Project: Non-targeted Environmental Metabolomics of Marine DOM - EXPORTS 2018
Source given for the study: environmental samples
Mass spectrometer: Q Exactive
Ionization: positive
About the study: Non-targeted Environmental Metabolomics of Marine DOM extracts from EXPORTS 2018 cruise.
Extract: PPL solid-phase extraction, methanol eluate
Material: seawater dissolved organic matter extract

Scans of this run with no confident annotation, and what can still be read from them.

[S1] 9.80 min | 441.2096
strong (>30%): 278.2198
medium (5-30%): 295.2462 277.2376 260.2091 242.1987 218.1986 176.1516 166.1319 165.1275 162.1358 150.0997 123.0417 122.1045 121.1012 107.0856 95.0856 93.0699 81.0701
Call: The ion is C20H34NaO9+. This scan alone may not settle the call.

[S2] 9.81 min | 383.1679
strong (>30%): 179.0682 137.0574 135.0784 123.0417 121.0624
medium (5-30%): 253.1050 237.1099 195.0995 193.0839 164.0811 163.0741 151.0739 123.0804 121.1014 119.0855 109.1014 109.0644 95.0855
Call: Ion formula probably C17H28NaO8+. This scan alone may not settle the call. (p = 0.75).
Peak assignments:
m/z 253.1050 C11H18NaO5+
m/z 237.1099 C11H18NaO4+
m/z 195.0995 C9H16NaO3+
m/z 193.0839 C9H14NaO3+
m/z 179.0682 C8H12NaO3+
m/z 151.0739 C7H12NaO2+
m/z 137.0574 C6H10NaO2+
m/z 135.0784 C7H12NaO+
m/z 123.0417 C5H8NaO2+
m/z 121.1014 C9H13+
m/z 121.0624 C6H10NaO+
m/z 119.0855 C9H11+
m/z 109.1014 C8H13+
m/z 109.0644 C7H9O+
m/z 95.0855 C7H11+

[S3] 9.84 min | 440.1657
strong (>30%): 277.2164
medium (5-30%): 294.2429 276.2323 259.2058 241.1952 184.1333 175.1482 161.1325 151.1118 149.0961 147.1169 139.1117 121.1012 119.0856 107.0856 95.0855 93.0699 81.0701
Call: Ion formula probably C22H31ClNO4S+. (p = 0.53).
Peak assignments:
m/z 277.2164 C18H29O2+
m/z 276.2323 C18H30NO+
m/z 259.2058 C18H27O+
m/z 241.1952 C18H25+
m/z 184.1333 C10H18NO2+
m/z 175.1482 C13H19+
m/z 161.1325 C12H17+
m/z 151.1118 C10H15O+
m/z 149.0961 C10H13O+
m/z 147.1169 C11H15+
m/z 139.1117 C9H15O+
m/z 121.1012 C9H13+
m/z 119.0856 C9H11+
m/z 107.0856 C8H11+
m/z 95.0855 C7H11+
m/z 93.0699 C7H9+
m/z 81.0701 C6H9+
Candidates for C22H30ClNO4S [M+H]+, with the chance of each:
0.12 Cc1cc(Cl)ccc1S(=O)(=O)NCC1C2CCC(CC2)C1C=CCCCC(=O)O
0.88 not listed

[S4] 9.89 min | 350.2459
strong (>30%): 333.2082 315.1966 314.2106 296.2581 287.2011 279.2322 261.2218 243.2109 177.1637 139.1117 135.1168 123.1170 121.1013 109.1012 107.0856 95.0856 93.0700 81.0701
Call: Small ions: 139.1117 C9H15O+, 135.1168 C10H15+, 123.1170 C9H15+, 121.1013 C9H13+, 109.1012 C8H13+, 107.0856 C8H11+, 95.0856 C7H11+, 93.0700 C7H9+, 81.0701 C6H9+.

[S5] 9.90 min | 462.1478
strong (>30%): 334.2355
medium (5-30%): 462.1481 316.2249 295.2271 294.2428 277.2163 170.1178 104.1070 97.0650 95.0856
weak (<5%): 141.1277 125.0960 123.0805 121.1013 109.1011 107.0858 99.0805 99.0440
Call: Small ions: 170.1178 C9H16NO2+, 104.1070 C5H14NO+, 97.0650 C6H9O+, 95.0856 C7H11+.

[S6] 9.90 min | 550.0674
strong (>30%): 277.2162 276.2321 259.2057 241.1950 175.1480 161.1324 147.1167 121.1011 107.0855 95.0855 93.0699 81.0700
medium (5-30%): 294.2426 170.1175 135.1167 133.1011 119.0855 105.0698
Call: Small ions: 170.1175 C9H16NO2+, 161.1324 C12H17+, 147.1167 C11H15+, 135.1167 C10H15+, 133.1011 C10H13+, 121.1011 C9H13+, 119.0855 C9H11+, 107.0855 C8H11+, 105.0698 C8H9+, 95.0855 C7H11+, 93.0699 C7H9+, 81.0700 C6H9+.

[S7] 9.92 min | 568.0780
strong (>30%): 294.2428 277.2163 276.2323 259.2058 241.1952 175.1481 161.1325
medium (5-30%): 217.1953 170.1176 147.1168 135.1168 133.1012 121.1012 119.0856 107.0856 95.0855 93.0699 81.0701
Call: Small ions: 170.1176 C9H16NO2+, 161.1325 C12H17+, 147.1168 C11H15+, 135.1168 C10H15+, 133.1012 C10H13+, 121.1012 C9H13+, 119.0856 C9H11+, 107.0856 C8H11+, 95.0855 C7H11+, 93.0699 C7H9+, 81.0701 C6H9+.

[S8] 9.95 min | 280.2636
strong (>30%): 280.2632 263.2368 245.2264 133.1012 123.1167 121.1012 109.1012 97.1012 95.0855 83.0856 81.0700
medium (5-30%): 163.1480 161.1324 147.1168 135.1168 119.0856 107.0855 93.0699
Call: Likely the lipid FA 18:2 amide (C18H33NO, [M+H]+). (p = 0.79).
Peak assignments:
m/z 280.2632 precursor
m/z 263.2368 C18H31O+ (loss of NH3)
m/z 245.2264 C18H29+ (loss of H2O + NH3)
m/z 163.1480 C12H19+
m/z 147.1168 C11H15+
m/z 135.1168 C10H15+
m/z 133.1012 C10H13+
m/z 123.1167 C9H15+
m/z 121.1012 C9H13+
m/z 119.0856 C9H11+
m/z 109.1012 C8H13+
m/z 107.0855 C8H11+
m/z 97.1012 C7H13+
m/z 95.0855 C7H11+
m/z 93.0699 C7H9+
m/z 83.0856 C6H11+
m/z 81.0700 C6H9+
